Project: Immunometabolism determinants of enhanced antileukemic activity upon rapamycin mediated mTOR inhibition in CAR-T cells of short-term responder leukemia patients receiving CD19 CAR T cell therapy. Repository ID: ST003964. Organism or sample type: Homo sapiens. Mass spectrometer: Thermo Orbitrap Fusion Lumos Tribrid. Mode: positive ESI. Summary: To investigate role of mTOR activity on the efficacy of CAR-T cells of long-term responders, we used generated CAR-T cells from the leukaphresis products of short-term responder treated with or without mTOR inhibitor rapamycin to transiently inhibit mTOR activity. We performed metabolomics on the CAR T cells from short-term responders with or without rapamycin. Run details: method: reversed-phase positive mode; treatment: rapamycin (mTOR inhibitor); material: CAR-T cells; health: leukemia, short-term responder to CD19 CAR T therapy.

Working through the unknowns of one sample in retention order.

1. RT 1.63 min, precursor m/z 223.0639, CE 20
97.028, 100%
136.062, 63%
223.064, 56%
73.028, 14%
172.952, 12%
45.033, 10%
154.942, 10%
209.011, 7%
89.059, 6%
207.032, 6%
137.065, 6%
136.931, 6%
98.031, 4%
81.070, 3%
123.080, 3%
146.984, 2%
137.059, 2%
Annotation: Likely metal adduct ion. A better scan would help confirm this.

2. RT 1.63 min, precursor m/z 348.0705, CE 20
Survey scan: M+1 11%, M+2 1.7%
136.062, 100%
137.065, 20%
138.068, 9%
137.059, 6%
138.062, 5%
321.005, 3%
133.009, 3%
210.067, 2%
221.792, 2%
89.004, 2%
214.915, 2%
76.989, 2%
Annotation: Tentatively adenosine 5'-monophosphate, Nc1ncnc2c1ncn2C1OC(COP(=O)(O)O)C(O)C1O (C10H14N5O7P, [M+H]+). Class: Purine nucleotides. A better scan would help confirm this.
Possible structures for C10H14N5O7P [M+H]+ (probability): adenosine 5'-monophosphate, Nc1ncnc2c1ncn2C1OC(COP(=O)(O)O)C(O)C1O (0.54) | 2'-Adenylic acid, Nc1ncnc2c1ncn2C1OC(CO)C(O)C1OP(=O)(O)O (0.06) | N=c1c2ncn(C3OC(CO)C(O)C3O)c2ncn1P(=O)(O)O (0.03) | 3'-AMP, Nc1ncnc2c1ncn2C1OC(CO)C(OP(=O)(O)O)C1O (0.03) | 7-(5-O-phosphono-ribofuranosyl)-7H-purin-2-amine, N=c1nc2ncn(C3OC(COP(=O)(O)O)C(O)C3O)c2c[nH]1 (0.03) | something else (0.31)
Annotated peaks: 136.062 C5H6N5+

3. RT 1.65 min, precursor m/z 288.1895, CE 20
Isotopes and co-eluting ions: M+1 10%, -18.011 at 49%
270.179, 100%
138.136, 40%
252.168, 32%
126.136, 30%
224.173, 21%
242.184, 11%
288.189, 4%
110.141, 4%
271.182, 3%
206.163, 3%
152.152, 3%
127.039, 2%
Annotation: Mass differences fit H2O to 270.179, 2 H2O to 252.168, CH2O2 + H2O to 224.173, C6H10O5 to 126.136.

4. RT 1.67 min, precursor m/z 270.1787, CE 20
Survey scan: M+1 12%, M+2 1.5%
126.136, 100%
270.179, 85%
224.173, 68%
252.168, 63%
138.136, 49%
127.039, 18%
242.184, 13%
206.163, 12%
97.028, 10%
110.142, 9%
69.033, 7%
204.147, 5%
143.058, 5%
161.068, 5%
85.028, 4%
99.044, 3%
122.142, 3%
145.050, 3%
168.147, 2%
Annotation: Mass differences fit H2O to 252.168, CO to 242.184, CH2O2 to 224.173, C5H8O4 to 138.136. By mass alone: 69.033 C4H5O+.

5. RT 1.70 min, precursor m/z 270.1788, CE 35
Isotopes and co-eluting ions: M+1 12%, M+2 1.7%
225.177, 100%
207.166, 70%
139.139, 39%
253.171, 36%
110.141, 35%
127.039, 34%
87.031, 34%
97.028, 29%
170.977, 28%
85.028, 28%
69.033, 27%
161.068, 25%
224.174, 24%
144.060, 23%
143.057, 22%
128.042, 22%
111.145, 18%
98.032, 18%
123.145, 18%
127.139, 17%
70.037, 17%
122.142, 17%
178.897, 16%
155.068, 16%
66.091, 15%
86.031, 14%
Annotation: Mass differences fit CH2O2 to 224.174. By mass alone: 69.033 C4H5O+.

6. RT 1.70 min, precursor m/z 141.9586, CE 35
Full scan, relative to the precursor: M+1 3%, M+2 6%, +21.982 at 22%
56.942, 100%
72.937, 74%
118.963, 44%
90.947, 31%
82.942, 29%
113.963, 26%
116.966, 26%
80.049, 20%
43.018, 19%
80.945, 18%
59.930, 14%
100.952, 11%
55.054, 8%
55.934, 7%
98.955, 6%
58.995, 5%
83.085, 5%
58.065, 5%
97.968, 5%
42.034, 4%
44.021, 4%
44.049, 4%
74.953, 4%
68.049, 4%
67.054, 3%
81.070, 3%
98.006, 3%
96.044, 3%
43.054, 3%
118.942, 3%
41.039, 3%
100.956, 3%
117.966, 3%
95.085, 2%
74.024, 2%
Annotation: Likely inorganic or metal-containing ion.

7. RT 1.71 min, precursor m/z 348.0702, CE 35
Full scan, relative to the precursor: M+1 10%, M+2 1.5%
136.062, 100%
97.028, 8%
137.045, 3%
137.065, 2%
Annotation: Likely adenosine 5'-monophosphate, Nc1ncnc2c1ncn2C1OC(COP(=O)(O)O)C(O)C1O (C10H14N5O7P, [M+H]+). Class: Purine nucleotides.
Possible structures for C10H14N5O7P [M+H]+ (probability): adenosine 5'-monophosphate, Nc1ncnc2c1ncn2C1OC(COP(=O)(O)O)C(O)C1O (0.79) | 2'-Adenylic acid, Nc1ncnc2c1ncn2C1OC(CO)C(O)C1OP(=O)(O)O (0.05) | 3'-AMP, Nc1ncnc2c1ncn2C1OC(CO)C(OP(=O)(O)O)C1O (0.04) | 7-(5-O-phosphono-ribofuranosyl)-7H-purin-2-amine, N=c1nc2ncn(C3OC(COP(=O)(O)O)C(O)C3O)c2c[nH]1 (0.03) | something else (0.09)
Annotated peaks: 136.062 C5H6N5+ protonated adenine | 97.028 C5H5O2+

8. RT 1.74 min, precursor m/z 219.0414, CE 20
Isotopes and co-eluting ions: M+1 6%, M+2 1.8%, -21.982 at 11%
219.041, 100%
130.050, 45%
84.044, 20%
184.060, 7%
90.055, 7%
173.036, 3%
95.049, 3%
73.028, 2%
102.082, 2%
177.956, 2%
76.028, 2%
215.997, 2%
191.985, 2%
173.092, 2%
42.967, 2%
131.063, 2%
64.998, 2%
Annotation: By mass alone: 130.050 C5H8NO3+, 95.049 C6H7O+, 90.055 C3H8NO2+, 84.044 C4H6NO+, 73.028 C3H5O2+. Often a marker: 84.044 (glutamate or glutamine fragment); isomers are possible.

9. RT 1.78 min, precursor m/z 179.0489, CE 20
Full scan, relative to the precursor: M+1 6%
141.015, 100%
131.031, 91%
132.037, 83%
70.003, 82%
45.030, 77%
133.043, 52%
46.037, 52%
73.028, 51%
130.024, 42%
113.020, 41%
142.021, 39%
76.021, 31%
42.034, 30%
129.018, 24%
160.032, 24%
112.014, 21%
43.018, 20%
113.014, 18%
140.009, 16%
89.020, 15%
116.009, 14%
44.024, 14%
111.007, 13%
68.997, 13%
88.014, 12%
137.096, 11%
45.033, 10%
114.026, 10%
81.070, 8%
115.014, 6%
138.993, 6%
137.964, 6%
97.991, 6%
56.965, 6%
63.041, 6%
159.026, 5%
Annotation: Mass differences fit CH2O2 to 133.043. By mass alone: 73.028 C3H5O2+, 45.033 C2H5O+, 43.018 C2H3O+, 42.034 C2H4N+.

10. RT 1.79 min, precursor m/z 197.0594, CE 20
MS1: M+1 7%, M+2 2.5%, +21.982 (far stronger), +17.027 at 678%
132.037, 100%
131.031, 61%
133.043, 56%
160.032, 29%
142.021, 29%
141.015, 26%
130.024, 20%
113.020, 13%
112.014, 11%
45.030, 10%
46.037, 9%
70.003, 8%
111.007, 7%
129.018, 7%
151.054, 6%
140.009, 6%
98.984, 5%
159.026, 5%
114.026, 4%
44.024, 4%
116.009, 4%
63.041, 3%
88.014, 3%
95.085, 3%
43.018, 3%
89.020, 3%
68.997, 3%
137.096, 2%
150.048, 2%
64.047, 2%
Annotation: Mass differences fit CH2O2 + H2O to 133.043.

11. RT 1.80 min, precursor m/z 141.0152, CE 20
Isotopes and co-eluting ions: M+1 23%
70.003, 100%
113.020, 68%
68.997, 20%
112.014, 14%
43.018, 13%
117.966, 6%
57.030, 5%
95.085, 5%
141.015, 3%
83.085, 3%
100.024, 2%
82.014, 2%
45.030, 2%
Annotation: Mass differences fit CO to 113.020. By mass alone: 43.018 C2H3O+.

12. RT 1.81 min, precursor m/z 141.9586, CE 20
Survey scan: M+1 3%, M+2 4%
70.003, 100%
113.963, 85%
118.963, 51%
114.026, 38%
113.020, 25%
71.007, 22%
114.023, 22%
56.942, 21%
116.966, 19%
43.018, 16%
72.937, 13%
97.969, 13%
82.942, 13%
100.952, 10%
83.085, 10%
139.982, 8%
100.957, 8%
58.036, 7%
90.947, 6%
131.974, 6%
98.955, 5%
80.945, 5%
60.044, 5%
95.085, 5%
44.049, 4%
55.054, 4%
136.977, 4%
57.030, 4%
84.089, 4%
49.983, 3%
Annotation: Likely inorganic or metal-containing ion. A better scan would help confirm this.

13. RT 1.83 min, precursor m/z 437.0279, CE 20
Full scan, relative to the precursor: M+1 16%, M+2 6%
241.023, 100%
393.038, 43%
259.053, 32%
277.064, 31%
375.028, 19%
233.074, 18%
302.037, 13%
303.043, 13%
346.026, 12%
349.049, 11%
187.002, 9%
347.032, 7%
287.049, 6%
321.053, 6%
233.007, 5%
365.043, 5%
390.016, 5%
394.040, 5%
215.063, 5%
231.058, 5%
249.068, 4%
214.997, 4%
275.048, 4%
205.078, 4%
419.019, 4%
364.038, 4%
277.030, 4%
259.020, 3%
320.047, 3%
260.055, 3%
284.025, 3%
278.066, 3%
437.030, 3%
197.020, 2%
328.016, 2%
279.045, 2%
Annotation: Ranked ion formulas (unconfirmed): C17H13N2O10S+ 0.09. Mass differences fit CO2 to 393.038.

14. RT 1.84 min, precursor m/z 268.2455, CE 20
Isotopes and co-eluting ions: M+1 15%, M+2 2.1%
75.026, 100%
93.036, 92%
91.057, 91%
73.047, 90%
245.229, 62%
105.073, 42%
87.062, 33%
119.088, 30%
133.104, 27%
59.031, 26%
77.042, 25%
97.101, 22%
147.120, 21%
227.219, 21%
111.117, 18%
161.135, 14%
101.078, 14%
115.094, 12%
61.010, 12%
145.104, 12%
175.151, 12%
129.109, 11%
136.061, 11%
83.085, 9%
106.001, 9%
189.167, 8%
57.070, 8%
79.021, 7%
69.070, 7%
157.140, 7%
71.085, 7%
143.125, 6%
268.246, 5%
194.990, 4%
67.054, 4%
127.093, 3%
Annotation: By mass alone: 57.070 C4H9+.

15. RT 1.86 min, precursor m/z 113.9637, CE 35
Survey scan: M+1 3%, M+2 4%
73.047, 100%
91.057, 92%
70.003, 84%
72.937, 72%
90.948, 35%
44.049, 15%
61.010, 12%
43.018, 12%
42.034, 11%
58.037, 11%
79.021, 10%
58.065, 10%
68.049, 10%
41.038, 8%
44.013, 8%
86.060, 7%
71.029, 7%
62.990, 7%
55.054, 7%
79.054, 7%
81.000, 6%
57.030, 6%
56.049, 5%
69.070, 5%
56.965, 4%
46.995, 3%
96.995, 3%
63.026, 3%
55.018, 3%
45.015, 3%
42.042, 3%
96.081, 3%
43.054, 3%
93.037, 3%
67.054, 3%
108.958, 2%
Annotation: Unassigned.

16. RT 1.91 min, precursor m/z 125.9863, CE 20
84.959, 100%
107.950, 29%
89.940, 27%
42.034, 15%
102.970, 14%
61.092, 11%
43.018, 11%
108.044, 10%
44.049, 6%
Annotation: Likely inorganic or metal-containing ion. The spectrum may be mixed.
